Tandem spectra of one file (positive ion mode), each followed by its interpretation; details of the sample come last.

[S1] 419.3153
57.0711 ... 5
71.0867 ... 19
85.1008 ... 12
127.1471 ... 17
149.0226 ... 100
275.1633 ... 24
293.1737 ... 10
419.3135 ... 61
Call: Likely Diisononyl phthalate, CC(C)CCCCCCOC(=O)c1ccccc1C(=O)OCCCCCCC(C)C or a close isomer (C26H42O4, [M+H]+). Likely class: Benzene and substituted derivatives. Confidence 0.76. Retention 4.9 min.
Peaks:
m/z 85.1008 C6H13+
m/z 127.1471 C9H19+
m/z 149.0226 C8H5O3+
m/z 275.1633 C17H23O3+
m/z 293.1737 C17H25O4+
m/z 419.3135 C26H43O4+ (precursor)
Chance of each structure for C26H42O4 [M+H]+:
Diisononyl phthalate, CC(C)CCCCCCOC(=O)c1ccccc1C(=O)OCCCCCCC(C)C 0.76
Bis(3,5,5-trimethylhexyl) phthalate, CC(CCOC(=O)c1ccccc1C(=O)OCCC(C)CC(C)(C)C)CC(C)(C)C 0.08
not listed 0.16

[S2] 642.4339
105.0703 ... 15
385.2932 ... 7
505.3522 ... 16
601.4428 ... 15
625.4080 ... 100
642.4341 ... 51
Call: Formula candidates: C38H60NO7+, score 0.67. Top candidate: [M+NH4]+ of C38H56O7. Assuming C38H60NO7+: main product ions: 625.4080 C38H57O7+, 505.3522 C30H49O6+, 385.2932 C22H41O5+, 105.0703 C8H9+. Losses from the precursor: NH3 to 625.4080. Retention 5.0 min.

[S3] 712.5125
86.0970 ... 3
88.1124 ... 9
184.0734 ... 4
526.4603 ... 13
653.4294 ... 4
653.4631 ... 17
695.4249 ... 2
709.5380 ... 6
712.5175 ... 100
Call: Formula candidates: C43H70NO7+, score 0.19. Small ions: 88.1124 C5H14N+, 86.0970 C5H12N+. Retention 5.0 min.

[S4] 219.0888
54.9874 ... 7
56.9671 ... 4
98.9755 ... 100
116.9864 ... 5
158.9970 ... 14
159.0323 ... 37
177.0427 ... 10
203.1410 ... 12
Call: Reads as metal adduct ion. Confidence 0.71. Retention 5.0 min.

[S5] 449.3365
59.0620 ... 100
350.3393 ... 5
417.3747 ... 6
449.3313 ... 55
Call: Best ion formula, uncertain: C26H45N2O4+. This scan alone may not settle the call. Retention 5.1 min.

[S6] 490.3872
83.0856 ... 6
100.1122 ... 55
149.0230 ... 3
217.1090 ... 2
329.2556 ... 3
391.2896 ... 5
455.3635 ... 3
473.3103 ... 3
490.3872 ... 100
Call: Likely formula C30H51NO4 ([M+H]+, ion C30H52NO4+). Confidence 0.86. Retention 5.1 min.
Peaks:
m/z 83.0856 C6H11+
m/z 100.1122 C6H14N+
m/z 149.0230 C8H5O3+
m/z 490.3872 C30H52NO4+ (precursor)

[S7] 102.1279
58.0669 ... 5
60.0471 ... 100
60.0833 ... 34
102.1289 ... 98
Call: Best ion formula, uncertain: C6H16N+. Retention 5.1 min.

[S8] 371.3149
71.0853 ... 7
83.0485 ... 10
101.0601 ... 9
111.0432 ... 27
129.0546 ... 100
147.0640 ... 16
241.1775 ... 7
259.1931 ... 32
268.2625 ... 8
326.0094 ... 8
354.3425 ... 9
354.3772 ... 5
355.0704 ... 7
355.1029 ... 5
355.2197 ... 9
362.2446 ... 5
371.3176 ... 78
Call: [M+H]+ of C22H42O4, probably Di(2-ethylhexyl) adipate, CCCCC(CC)COC(=O)CCCCC(=O)OCC(CC)CCCC. Likely class: Fatty Acyls. This scan alone may not settle the call. Confidence 0.84. Retention 5.1 min.
Peaks:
m/z 71.0853 C5H11+
m/z 83.0485 C5H7O+
m/z 101.0601 C5H9O2+
m/z 111.0432 C6H7O2+
m/z 129.0546 C6H9O3+
m/z 147.0640 C6H11O4+
m/z 371.3176 C22H43O4+ (precursor)
Chance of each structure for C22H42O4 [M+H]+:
Di(2-ethylhexyl) adipate, CCCCC(CC)COC(=O)CCCCC(=O)OCC(CC)CCCC 0.84
Dioctyl adipate, CCCCCCCCOC(=O)CCCCC(=O)OCCCCCCCC 0.03
not listed 0.13

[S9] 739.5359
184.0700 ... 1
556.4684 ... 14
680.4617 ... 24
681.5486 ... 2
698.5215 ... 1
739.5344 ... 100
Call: Probably SM 34:2;O3, C39H77N2O7P, as [M+Na]+. Confidence 0.87. Retention 5.1 min.
Peaks:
m/z 680.4617 C36H68NNaO7P+
m/z 739.5344 C39H77N2NaO7P+ (precursor)

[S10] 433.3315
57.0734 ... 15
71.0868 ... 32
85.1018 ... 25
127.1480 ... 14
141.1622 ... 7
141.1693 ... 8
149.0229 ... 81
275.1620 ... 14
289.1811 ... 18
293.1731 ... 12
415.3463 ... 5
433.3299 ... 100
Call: Likely formula C27H44O4 ([M+H]+, ion C27H45O4+). Likely class: Benzene and substituted derivatives. Confidence 1.00. Retention 5.1 min.
Peaks:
m/z 85.1018 C6H13+
m/z 127.1480 C9H19+
m/z 149.0229 C8H5O3+
m/z 275.1620 C17H23O3+
m/z 289.1811 C18H25O3+
m/z 293.1731 C17H25O4+
m/z 433.3299 C27H45O4+ (precursor)
Chance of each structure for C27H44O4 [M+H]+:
2-O-decyl 1-O-nonyl benzene-1,2-dicarboxylate, CCCCCCCCCCOC(=O)c1ccccc1C(=O)OCCCCCCCCC 0.30
CC(C)CCCCCCCOC(=O)c1ccccc1C(=O)OCCCCCCC(C)C 0.03
CC(CCCOC(=O)c1ccccc1C(=O)OCCC(C)CC(C)(C)C)CC(C)(C)C (in silico) 0.03
not listed 0.64

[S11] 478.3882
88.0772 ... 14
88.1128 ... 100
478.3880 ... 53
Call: Best ion formula, uncertain: C29H52NO4+. Confidence 0.87. Retention 5.1 min.
Peaks:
m/z 88.1128 C5H14N+
m/z 478.3880 C29H52NO4+ (precursor)

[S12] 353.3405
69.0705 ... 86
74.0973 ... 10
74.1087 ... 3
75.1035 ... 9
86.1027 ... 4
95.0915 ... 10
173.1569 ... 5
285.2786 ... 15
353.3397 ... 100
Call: Likely formula C23H44O2 ([M+H]+, ion C23H45O2+). This scan alone may not settle the call. Confidence 0.74. Retention 5.2 min.
Peaks:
m/z 69.0705 C5H9+
m/z 285.2786 C18H37O2+
m/z 353.3397 C23H45O2+ (precursor)
Chance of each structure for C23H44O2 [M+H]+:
3-methylbut-3-enyl octadecanoate, C=C(C)CCOC(=O)CCCCCCCCCCCCCCCCC 0.32
not listed 0.68

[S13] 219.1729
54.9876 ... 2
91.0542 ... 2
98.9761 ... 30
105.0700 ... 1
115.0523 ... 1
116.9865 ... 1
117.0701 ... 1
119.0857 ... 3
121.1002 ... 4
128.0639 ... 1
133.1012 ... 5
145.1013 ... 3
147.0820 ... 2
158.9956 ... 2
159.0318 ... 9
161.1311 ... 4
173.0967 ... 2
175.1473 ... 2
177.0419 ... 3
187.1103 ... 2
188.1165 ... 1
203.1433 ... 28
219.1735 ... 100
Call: Composition C15H23O+; not identified further. Retention 5.3 min.

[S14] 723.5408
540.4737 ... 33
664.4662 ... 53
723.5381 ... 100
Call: Tentatively the lipid SM 34:2;O2 (C39H77N2O6P, [M+Na]+). Confidence 0.55. Retention 5.3 min.
Peaks:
m/z 664.4662 C36H68NNaO6P+
m/z 723.5381 C39H77N2NaO6P+ (precursor)

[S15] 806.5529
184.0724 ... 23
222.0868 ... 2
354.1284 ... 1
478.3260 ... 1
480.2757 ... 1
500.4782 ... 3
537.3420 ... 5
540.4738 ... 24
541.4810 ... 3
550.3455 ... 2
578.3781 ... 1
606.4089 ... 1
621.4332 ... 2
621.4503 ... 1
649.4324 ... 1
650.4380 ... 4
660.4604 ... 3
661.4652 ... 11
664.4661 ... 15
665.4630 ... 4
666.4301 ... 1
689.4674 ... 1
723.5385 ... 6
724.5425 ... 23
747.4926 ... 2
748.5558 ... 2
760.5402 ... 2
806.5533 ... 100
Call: Best ion formula, uncertain: C42H81NO11P+. Confidence 0.51. Retention 5.3 min.
Peaks:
m/z 184.0724 C5H15NO4P+
m/z 478.3260 C24H49NO6P+
m/z 541.4810 C33H65O5+
m/z 578.3781 C29H57NO8P+
m/z 606.4089 C31H61NO8P+
m/z 621.4503 C33H66O8P+
m/z 650.4380 C33H65NO9P+
m/z 660.4604 C35H67NO8P+
m/z 666.4301 C33H65NO10P+
m/z 806.5533 C42H81NO11P+ (precursor)

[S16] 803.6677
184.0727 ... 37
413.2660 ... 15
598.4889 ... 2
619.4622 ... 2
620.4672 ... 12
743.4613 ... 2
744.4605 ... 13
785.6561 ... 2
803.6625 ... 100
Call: Best ion formula, uncertain: C45H92N2O7P+. This scan alone may not settle the call. Confidence 0.61. Retention 5.5 min.
Peaks:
m/z 184.0727 C5H15NO4P+
m/z 620.4672 C33H67NO7P+
m/z 785.6561 C45H90N2O6P+
m/z 803.6625 C45H92N2O7P+ (precursor)

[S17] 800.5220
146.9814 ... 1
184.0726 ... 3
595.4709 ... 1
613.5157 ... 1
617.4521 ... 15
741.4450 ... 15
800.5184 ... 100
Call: Tentatively the lipid PC 36:6 (C44H76NO8P, [M+Na]+). Confidence 0.60. Retention 5.6 min.
Peaks:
m/z 146.9814 C2H5NaO4P+
m/z 741.4450 C41H67NaO8P+
m/z 800.5184 C44H76NNaO8P+ (precursor)

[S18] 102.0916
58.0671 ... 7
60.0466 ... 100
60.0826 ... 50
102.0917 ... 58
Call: Best ion formula, uncertain: C5H12NO+. Retention 5.6 min.

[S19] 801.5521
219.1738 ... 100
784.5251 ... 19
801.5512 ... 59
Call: Tentatively Irganox 3114, CC(C)(C)c1cc(Cn2c(=O)n(Cc3cc(C(C)(C)C)c(O)c(C(C)(C)C)c3)c(=O)n(Cc3cc(C(C)(C)C)c(O)c(C(C)(C)C)c3)c2=O)cc(C(C)(C)C)c1O (C48H69N3O6, [M+NH4]+). Likely class: Benzene and substituted derivatives. Confidence 0.65. Retention 5.7 min.
Peaks:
m/z 219.1738 C15H23O+
m/z 784.5251 C48H70N3O6+
m/z 801.5512 C48H73N4O6+ (precursor)
Chance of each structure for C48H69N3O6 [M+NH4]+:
Irganox 3114, CC(C)(C)c1cc(Cn2c(=O)n(Cc3cc(C(C)(C)C)c(O)c(C(C)(C)C)c3)c(=O)n(Cc3cc(C(C)(C)C)c(O)c(C(C)(C)C)c3)c2=O)cc(C(C)(C)C)c1O 0.65
not listed 0.35

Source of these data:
Organism: Homo sapiens
Preparation in this study: Serum lipid extraction.
Clinical group: benign multiple sclerosis
Material: serum
Method: LC-QTOF positive mode
Project: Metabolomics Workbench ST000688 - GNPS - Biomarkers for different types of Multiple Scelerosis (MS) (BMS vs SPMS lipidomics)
Keywords: Metabolomics Workbench, ST000688, MS analysis
